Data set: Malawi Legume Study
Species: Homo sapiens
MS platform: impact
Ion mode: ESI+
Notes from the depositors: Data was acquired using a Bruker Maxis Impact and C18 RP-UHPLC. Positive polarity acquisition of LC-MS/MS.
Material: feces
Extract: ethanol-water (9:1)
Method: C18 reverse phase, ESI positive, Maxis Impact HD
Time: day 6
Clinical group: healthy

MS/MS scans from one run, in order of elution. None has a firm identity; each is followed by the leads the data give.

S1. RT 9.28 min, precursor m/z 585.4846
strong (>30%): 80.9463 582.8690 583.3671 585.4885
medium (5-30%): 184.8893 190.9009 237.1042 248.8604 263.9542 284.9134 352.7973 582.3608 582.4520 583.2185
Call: Tentative composition C38H65O4+. This scan alone may not settle the call. Some main peaks are unassigned, so the spectrum may be mixed.

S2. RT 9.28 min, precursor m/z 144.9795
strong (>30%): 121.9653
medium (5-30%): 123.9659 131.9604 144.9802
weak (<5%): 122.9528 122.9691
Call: Reads as inorganic or metal-containing ion.

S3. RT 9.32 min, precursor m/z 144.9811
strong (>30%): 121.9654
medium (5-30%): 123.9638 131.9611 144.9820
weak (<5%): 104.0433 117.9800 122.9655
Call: Reads as inorganic or metal-containing ion.

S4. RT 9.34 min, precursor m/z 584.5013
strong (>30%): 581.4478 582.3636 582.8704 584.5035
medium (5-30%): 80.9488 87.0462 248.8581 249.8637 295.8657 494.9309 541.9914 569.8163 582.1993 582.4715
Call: Ion formula C36H67NNaO3+; adduct and structure open. Another ion of the same compound would help confirm this. Some main peaks are unassigned, so the spectrum may be mixed.

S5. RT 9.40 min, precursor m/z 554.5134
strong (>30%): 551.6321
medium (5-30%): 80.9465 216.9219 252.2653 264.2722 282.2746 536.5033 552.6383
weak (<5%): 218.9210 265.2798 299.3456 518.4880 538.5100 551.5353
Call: Ion formula C34H68NO4+; adduct and structure open. This scan alone may not settle the call. Some main peaks are unassigned, so the spectrum may be mixed.

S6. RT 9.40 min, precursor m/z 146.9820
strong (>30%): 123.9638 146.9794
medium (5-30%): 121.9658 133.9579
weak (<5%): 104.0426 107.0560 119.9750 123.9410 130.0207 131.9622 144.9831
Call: Reads as inorganic or metal-containing ion.

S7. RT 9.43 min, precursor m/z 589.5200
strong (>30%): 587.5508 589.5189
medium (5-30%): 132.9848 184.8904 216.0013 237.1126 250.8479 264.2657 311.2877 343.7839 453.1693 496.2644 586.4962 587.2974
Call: Tentative composition C38H69O4+. This scan alone may not settle the call.

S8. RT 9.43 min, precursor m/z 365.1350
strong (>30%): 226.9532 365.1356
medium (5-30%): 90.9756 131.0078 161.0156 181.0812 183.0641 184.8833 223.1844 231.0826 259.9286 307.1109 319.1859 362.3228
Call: Tentative composition C20H22NaO5+. This scan alone may not settle the call.

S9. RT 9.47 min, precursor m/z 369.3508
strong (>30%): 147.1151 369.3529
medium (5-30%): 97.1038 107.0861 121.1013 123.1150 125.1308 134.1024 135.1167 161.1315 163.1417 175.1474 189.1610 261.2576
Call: Tentative composition C27H45+.

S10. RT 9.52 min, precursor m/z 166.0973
strong (>30%): 124.0869 [C6H10N3+] 166.0981 [precursor]
medium (5-30%): 125.0818
weak (<5%): 81.0476 83.0556 84.0464 106.9030 107.0587 121.0745 126.0930 148.0933 149.0732 150.0459 150.0662
Call: Tentative composition C8H12N3O+. This scan alone may not settle the call.
Ranked candidates for C8H11N3O [M+H]+: N-(2,5-dimethylpyrimidin-4-yl)acetamide, CC(=O)Nc1nc(C)ncc1C (in silico): 6%; CC(=O)Nc1cnc(C)nc1C (in silico): 3%; CC(=O)Nc1nc(C)cnc1C (in silico): 3%; other: 88%

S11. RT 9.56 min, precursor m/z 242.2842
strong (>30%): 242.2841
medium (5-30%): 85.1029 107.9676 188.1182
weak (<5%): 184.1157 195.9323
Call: Ion formula C16H36N+; adduct and structure open.

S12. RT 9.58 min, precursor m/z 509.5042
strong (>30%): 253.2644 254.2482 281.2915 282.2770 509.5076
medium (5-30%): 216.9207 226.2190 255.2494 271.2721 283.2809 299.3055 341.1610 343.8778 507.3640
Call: Ion formula C32H65N2O2+; adduct and structure open. This scan alone may not settle the call.

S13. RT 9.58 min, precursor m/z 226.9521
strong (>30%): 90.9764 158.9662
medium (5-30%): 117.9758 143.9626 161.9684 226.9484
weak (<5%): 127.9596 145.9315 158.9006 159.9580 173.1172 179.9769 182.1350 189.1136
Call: Probably not a sample metabolite as such: salt cluster ion, C3HO4F3Na3+.

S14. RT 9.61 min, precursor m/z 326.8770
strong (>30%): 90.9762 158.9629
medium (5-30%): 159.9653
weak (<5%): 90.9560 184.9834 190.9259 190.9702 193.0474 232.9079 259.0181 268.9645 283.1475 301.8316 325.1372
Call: Probably not a sample metabolite as such: salt cluster ion, C2H4O4Cl2F3Na3K+.

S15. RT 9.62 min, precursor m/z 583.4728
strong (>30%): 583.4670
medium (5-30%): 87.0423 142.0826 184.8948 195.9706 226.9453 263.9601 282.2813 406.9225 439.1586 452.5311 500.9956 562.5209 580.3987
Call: Tentative composition C36H64NaO4+. Another ion of the same compound would help confirm this. Some main peaks are unassigned, so the spectrum may be mixed.

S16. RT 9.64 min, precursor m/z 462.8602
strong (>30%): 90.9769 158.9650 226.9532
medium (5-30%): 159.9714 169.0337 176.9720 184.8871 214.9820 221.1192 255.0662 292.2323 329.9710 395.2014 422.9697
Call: Reads as inorganic or metal-containing ion. This scan alone may not settle the call.

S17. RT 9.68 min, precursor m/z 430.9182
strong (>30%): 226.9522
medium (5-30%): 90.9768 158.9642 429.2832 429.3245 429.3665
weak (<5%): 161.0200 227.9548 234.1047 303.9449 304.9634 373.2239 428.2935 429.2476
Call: Reads as inorganic or metal-containing ion.

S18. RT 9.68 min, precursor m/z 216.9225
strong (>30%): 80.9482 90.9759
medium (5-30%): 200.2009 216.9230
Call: Tentative composition C5H4Cl3O3+.

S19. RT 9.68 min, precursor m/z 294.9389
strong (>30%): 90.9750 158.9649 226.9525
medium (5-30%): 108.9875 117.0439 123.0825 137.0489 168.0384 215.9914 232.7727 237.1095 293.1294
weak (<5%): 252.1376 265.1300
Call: Probably not a sample metabolite as such: salt cluster ion, C4O4F6Na3+.

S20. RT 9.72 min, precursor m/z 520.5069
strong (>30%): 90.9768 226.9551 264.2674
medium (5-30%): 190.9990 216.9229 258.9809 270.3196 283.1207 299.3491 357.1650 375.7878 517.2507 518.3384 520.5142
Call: Tentative composition C34H66NO2+. Some main peaks are unassigned, so the spectrum may be mixed.

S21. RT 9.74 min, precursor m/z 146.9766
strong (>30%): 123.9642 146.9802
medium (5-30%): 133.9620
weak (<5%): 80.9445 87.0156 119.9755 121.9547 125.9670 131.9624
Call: Reads as inorganic or metal-containing ion.

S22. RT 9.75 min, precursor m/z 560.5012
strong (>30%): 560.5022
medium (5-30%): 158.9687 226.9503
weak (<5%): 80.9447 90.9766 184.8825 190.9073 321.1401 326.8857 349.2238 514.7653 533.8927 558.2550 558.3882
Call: Tentative composition C36H66NO3+. This scan alone may not settle the call.

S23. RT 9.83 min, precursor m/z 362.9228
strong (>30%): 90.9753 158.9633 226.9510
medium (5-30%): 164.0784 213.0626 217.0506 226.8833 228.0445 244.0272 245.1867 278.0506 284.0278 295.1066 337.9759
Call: Reads as inorganic or metal-containing ion.

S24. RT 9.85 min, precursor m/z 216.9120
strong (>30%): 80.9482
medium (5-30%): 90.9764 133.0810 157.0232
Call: Reads as inorganic or metal-containing ion.

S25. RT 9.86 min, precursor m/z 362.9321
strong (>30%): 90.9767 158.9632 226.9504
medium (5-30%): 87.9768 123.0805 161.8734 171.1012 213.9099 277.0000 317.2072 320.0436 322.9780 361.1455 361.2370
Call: Reads as inorganic or metal-containing ion.

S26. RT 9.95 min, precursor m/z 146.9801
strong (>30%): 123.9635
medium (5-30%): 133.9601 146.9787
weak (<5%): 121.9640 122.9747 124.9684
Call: Reads as inorganic or metal-containing ion.

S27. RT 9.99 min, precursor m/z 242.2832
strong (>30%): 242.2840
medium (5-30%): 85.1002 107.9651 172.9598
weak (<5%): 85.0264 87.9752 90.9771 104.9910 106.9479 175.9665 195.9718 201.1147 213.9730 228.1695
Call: Ion formula C16H36N+; adduct and structure open. This scan alone may not settle the call.

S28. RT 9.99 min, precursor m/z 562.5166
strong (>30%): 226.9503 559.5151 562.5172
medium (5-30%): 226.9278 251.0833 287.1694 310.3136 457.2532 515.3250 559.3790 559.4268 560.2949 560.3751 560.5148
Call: Ion formula C36H68NO3+; adduct and structure open. This scan alone may not settle the call. Some main peaks are unassigned, so the spectrum may be mixed.

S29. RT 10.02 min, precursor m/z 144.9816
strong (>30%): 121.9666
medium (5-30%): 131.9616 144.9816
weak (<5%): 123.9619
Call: Reads as inorganic or metal-containing ion.
